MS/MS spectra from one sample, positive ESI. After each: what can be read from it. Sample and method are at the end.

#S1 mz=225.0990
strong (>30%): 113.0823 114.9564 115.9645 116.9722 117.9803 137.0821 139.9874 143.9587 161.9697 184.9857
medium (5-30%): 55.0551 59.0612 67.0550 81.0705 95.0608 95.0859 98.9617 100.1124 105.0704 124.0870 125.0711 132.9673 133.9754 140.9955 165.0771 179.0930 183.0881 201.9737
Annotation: Reads as inorganic or metal-containing ion. This scan alone may not settle the call. Retention time: 579 s.

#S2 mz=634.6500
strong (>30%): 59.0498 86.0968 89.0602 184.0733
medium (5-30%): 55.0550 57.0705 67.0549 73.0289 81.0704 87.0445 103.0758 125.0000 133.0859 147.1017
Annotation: Small ions: 89.0602 C4H9O2+, 87.0445 C4H7O2+, 86.0968 C5H12N+, 81.0704 C6H9+, 73.0289 C3H5O2+, 67.0549 C5H7+, 59.0498 C3H7O+, 57.0705 C4H9+, 55.0550 C4H7+. Retention time: 550 s.

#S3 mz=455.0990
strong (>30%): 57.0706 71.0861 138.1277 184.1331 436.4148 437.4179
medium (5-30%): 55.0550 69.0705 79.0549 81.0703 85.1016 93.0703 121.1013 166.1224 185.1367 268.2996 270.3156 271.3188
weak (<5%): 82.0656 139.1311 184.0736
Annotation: Small ions: 121.1013 C9H13+, 93.0703 C7H9+, 85.1016 C6H13+, 81.0703 C6H9+, 79.0549 C6H7+, 71.0861 C5H11+, 69.0705 C5H9+, 57.0706 C4H9+, 55.0550 C4H7+. Retention time: 563 s.

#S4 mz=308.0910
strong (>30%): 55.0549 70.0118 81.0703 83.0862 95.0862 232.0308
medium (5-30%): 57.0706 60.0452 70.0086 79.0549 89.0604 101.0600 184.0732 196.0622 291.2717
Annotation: Ion formula probably C18H14NO4+. This scan alone may not settle the call. Retention time: 551 s.

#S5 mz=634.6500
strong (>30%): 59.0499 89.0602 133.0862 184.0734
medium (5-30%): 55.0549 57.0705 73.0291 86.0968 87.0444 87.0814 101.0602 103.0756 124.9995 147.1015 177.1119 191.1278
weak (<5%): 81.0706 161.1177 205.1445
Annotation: Small ions: 89.0602 C4H9O2+, 87.0444 C4H7O2+, 86.0968 C5H12N+, 73.0291 C3H5O2+, 59.0499 C3H7O+, 57.0705 C4H9+, 55.0549 C4H7+. Retention time: 575 s.

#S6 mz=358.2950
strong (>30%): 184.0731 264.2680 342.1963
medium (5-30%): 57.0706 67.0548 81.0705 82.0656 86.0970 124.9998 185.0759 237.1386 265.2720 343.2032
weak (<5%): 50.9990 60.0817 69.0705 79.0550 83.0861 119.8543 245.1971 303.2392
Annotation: Small ions: 86.0970 C5H12N+, 82.0656 C5H8N+, 81.0705 C6H9+, 67.0548 C5H7+, 57.0706 C4H9+. Retention time: 579 s.

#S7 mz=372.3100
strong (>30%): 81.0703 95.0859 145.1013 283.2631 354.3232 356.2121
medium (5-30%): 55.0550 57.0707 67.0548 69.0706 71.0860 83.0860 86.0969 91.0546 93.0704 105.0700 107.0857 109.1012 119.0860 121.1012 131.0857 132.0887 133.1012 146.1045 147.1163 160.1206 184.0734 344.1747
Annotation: Ion formula probably C21H42NO4+. This scan alone may not settle the call. Retention time: 557 s.
Assigned peaks: 283.2631 = C18H35O2+ (C3H7NO2 lost) | 147.1163 = C11H15+ | 145.1013 = C11H13+ | 133.1012 = C10H13+ | 131.0857 = C10H11+ | 121.1012 = C9H13+ | 119.0860 = C9H11+ | 109.1012 = C8H13+ | 107.0857 = C8H11+ | 105.0700 = C8H9+ | 95.0859 = C7H11+ | 93.0704 = C7H9+ | 91.0546 = C7H7+ | 83.0860 = C6H11+ | 81.0703 = C6H9+ | 71.0860 = C5H11+ | 69.0706 = C5H9+ | 67.0548 = C5H7+ | 57.0707 = C4H9+ | 55.0550 = C4H7+

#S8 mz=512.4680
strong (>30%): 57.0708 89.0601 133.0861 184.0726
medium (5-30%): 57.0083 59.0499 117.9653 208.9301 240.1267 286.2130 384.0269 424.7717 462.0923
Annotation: Small ions: 89.0601 C4H9O2+, 59.0499 C3H7O+, 57.0708 C4H9+. Retention time: 572 s.

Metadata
Species: Papio
Acquired on: Q Exactive
Preparation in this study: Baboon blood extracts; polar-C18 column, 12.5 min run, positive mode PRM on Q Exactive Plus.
Material: blood
Method: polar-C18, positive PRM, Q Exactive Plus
Project: Massive UTEP BB Pos PRM 04192019
